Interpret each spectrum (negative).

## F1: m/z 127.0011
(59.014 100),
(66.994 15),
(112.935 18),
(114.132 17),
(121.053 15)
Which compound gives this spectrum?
Best ion formula, uncertain: C3H4NaO4-. This ion alone may not settle the call. (p = 0.81). Eluted at 15.9 min. Energy setting: 35.
Assigned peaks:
59.014 C2H3O2- loss of CHNaO2

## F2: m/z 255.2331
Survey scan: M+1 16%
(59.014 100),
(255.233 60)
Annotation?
C16H31O2-; most likely C16H32O2 as [M-H]-. No structure assigned. (p = 0.73). Eluted at 15.9 min. Energy setting: 35.
Candidates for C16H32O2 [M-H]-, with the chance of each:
Tetradecyl acetate, CCCCCCCCCCCCCCOC(C)=O, p=25%
none of these, p=75%
Assigned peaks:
255.233 C16H31O2- (precursor)
59.014 C2H3O2-

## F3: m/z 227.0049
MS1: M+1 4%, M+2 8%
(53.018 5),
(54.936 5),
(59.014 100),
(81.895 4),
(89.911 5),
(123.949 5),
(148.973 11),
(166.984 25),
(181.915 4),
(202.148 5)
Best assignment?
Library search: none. Candidate ion formulas, none certain: C6H11O5S2- (45% of fragment height). Losses from the precursor: C2H4O2 to 166.984. Eluted at 16.0 min. Energy setting: 35.

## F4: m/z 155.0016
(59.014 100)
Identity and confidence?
Best ion formula, uncertain: C3H7O5S-. This spectrum alone may not be enough to confirm it. (p = 0.78). Eluted at 15.9 min. Energy setting: 35.
Candidates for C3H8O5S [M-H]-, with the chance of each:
LLQ, O=S(=O)(O)CC(O)CO, p=45%
2,2-dihydroxypropane-1-sulfonic acid, CC(O)(O)CS(=O)(=O)O, p=3%
none of these, p=52%
Assigned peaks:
59.014 C2H3O2- loss of CH4O3S

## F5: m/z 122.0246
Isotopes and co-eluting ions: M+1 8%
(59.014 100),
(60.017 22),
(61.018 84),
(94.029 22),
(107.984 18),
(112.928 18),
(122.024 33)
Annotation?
Best ion formula, uncertain: C6H4NO2-. Eluted at 15.9 min. Energy setting: 35.

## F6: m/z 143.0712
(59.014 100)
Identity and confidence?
C7H11O3-; most likely C7H12O3 as [M-H]-. No structure assigned. (p = 0.87) The spectrum may be mixed. Eluted at 16.0 min. Energy setting: 35.
Assigned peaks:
59.014 C2H3O2- loss of C5H8O

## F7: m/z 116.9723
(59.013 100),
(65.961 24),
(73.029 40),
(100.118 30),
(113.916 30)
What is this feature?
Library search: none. No confident formula. Eluted at 16.0 min. Energy setting: 35.

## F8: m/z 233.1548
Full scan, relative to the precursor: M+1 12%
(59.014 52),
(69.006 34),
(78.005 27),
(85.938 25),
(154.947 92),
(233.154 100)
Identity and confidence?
Best ion formula, uncertain: C15H21O2-. Much of the strong signal is not assigned to this ion. Eluted at 15.9 min. Energy setting: 35.

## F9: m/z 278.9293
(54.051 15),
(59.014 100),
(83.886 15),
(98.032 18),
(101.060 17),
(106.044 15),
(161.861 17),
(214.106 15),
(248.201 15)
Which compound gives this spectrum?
Reads as salt cluster ion (C4H6O8ClNaK-). This scan alone may not settle the call. (p = 0.95). Eluted at 16.0 min. Energy setting: 35.

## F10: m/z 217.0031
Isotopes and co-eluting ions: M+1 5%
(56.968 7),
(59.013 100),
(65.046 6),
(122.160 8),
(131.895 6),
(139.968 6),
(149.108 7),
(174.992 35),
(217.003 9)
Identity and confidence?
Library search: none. No confident formula. Losses from the precursor: C2H2O to 174.992. Eluted at 15.9 min. Energy setting: 35.

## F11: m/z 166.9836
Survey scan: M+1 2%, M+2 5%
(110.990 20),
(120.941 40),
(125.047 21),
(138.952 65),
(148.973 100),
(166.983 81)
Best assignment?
Reads as inorganic or metal-containing ion. (p = 0.65). Eluted at 15.9 min. Energy setting: 35.

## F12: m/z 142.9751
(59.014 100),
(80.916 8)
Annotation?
Best ion formula, uncertain: C2H4ClO5-. This ion alone may not settle the call. (p = 0.68) The spectrum may be mixed. Eluted at 16.0 min. Energy setting: 35.

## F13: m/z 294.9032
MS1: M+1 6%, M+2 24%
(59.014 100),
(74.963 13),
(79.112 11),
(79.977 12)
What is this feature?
Reads as salt cluster ion (C4H6O8ClK2-). This scan alone may not settle the call. (p = 0.93). Eluted at 16.0 min. Energy setting: 35.

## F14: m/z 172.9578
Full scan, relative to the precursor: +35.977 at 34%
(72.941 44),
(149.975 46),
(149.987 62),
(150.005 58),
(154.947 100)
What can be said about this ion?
Reads as inorganic or metal-containing ion. (p = 0.80). Eluted at 16.0 min. Energy setting: 35.

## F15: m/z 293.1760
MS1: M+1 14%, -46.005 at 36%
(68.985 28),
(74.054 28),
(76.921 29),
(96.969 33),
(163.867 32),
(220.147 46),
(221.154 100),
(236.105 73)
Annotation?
The ion is C17H25O4-. This scan alone may not settle the call. (p = 0.98). Eluted at 16.0 min. Energy setting: 35.
Assigned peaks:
236.105 C13H16O4-•
221.154 C14H21O2- loss of C3H4O2
220.147 C14H20O2-•

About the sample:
Organism: Vibrio cholerae
Mass spectrometer: Thermo Fusion Orbitrap
Run details: method: hilic neg; material: bacterial cells; strain: N16961 background; factor: mutanat; sample source: Bacterial origin
Title: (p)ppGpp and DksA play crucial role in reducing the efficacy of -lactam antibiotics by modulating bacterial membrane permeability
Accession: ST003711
